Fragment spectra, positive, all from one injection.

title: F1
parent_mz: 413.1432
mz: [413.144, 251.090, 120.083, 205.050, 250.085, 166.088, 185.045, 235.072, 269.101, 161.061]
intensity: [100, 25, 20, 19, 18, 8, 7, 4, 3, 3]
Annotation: Losses from the precursor: C6H10O5 to 251.090. Fragments with one fitting formula: 120.083 C8H10N+. No formula scored well. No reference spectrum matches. It comes off at 0.5 min.

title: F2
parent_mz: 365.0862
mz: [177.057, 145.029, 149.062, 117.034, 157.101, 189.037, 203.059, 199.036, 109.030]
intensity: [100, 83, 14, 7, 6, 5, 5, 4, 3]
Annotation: Tentative formulas, best first: C15H18NaO9+, score 0.34; C17H17O9+, score 0.24. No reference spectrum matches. It comes off at 2.8 min.

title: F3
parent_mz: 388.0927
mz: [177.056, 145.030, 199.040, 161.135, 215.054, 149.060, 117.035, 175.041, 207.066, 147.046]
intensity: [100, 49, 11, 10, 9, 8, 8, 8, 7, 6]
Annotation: Tentative formulas, best first: C14H19N3O8P+, score 0.39. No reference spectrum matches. It comes off at 2.6 min.

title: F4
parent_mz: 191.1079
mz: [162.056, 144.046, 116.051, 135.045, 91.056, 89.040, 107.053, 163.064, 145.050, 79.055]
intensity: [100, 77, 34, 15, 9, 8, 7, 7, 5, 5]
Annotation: Losses from the precursor: C4H8 to 135.045. Tentative composition C12H15O2+. This spectrum alone may not be enough to confirm it. Much of the strong signal is not assigned to this ion. It comes off at 1.5 min.

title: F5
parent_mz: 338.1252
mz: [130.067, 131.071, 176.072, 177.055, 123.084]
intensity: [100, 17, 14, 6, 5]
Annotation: Losses from the precursor: C6H10O5 to 176.072. Tentatively 1-DL-(Indole-3-acetyl)-myo-inositol, O=C(Cc1c[nH]c2ccccc12)OC1C(O)C(O)C(O)C(O)C1O or a related isomer (C16H19NO7, [M+H]+). Class: Indoles and derivatives. It comes off at 2.4 min.
Candidates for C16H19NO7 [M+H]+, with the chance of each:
  1-DL-(Indole-3-acetyl)-myo-inositol, O=C(Cc1c[nH]c2ccccc12)OC1C(O)C(O)C(O)C(O)C1O: 0.14
  Iaa-glucose, O=C(Cc1c[nH]c2ccccc12)OC1OC(CO)C(O)C(O)C1O: 0.14
  none of these: 0.72

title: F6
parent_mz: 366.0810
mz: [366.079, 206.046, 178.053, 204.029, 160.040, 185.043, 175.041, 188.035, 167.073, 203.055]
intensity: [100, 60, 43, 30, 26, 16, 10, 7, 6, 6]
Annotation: Tentative formulas, best first: C20H16NO4S+, score 0.51. Assuming C20H16NO4S+: fragment formulas: 206.046 C10H8NO4+, 178.053 C9H8NO3+. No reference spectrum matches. It comes off at 0.8 min.

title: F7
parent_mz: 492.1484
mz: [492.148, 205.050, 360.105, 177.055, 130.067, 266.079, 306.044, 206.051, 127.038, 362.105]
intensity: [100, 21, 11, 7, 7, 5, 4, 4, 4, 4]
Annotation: Losses from the precursor: C5H8O4 to 360.105. Likely formula C21H27NO11 ([M+Na]+, ion C21H27NNaO11+). This ion alone may not settle the call. It comes off at 2.7 min.

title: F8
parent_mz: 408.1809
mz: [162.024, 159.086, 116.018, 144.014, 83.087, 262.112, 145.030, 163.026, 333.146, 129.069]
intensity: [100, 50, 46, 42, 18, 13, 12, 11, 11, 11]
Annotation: Fragments: 162.024 C5H8NO3S+, 159.086 C8H15OS+, 116.018 C4H6NOS+. Tentatively CCCCCC(O)SCC(NC(=O)CCC(N)C(=O)O)C(=O)NCC(=O)O or a related isomer (C16H29N3O7S, [M+H]+). Class: Carboxylic acids and derivatives. It comes off at 2.9 min.
Candidates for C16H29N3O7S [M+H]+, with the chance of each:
  CCCC(CCO)SCC(NC(=O)CCC(N)C(=O)O)C(=O)NCC(=O)O: 0.18
  CCCCCC(O)SCC(NC(=O)CCC(N)C(=O)O)C(=O)NCC(=O)O: 0.04
  none of these: 0.78

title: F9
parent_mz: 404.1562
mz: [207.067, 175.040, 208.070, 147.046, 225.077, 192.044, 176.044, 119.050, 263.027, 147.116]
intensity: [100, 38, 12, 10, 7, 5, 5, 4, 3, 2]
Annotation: [M+NH4]+ of C17H22O10; probably Sinapoylhexoside, COc1cc(C=CC(=O)OC2OC(CO)C(O)C(O)C2O)cc(OC)c1O or a near isomer. This scan alone may not settle the call. It comes off at 3.3 min.
Candidates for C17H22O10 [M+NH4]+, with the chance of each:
  Sinapoylhexoside, COc1cc(C=CC(=O)OC2OC(CO)C(O)C(O)C2O)cc(OC)c1O: 0.33
  Sinapic acid O-glucoside, COc1cc(C=CC(=O)O)cc(OC)c1OC1OC(CO)C(O)C(O)C1O: 0.12
  none of these: 0.55

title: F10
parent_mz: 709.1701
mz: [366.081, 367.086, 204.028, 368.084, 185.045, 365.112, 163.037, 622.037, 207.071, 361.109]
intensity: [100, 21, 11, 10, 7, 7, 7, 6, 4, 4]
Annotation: Tentative composition C28H34N2NaO18+. It comes off at 0.9 min.

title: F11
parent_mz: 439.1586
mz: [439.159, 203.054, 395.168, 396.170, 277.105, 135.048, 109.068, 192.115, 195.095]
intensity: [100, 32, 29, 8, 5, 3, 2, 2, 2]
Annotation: Losses from the precursor: CO2 to 395.168, C6H10O5 to 277.105. Peaks explained: 395.168 C18H28NaO8+, 277.105 C13H18NaO5+, 203.054 C6H12NaO6+. Tentative composition C19H28NaO10+. It comes off at 1.4 min.

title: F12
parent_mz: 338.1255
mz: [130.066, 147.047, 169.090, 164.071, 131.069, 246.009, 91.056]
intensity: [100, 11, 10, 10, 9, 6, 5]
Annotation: Likely formula C16H19NO7 ([M+H]+, ion C16H20NO7+). It comes off at 1.8 min.
Candidates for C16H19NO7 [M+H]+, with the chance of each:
  Iaa-glucose, O=C(Cc1c[nH]c2ccccc12)OC1OC(CO)C(O)C(O)C1O: 0.18
  1-DL-(Indole-3-acetyl)-myo-inositol, O=C(Cc1c[nH]c2ccccc12)OC1C(O)C(O)C(O)C(O)C1O: 0.06
  none of these: 0.76

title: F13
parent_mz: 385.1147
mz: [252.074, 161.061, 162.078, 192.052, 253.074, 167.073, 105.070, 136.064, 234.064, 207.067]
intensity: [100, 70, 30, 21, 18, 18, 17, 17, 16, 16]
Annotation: Losses from the precursor: C5H8O4 to 253.074. Composition C17H21O10+; not identified further. This scan alone may not settle the call. Much of the strong signal is not assigned to this ion. It comes off at 0.7 min.

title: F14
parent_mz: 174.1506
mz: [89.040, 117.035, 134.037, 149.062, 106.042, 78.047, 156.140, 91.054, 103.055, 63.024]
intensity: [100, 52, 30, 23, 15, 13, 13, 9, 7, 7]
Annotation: Losses from the precursor: H2O to 156.140. No formula scored well. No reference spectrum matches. It comes off at 2.4 min.

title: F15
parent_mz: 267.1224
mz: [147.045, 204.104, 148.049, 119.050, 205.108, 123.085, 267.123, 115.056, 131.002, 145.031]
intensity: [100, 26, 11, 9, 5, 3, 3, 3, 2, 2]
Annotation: No formula scored well. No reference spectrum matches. It comes off at 1.5 min.

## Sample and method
Source given for the study: food metagenome
Instrument: maXis
Method: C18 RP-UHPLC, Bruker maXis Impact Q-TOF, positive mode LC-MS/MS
Material: food and beverage
Extract: ethanol
Study: Global Foodomics dataset 3500
Accession: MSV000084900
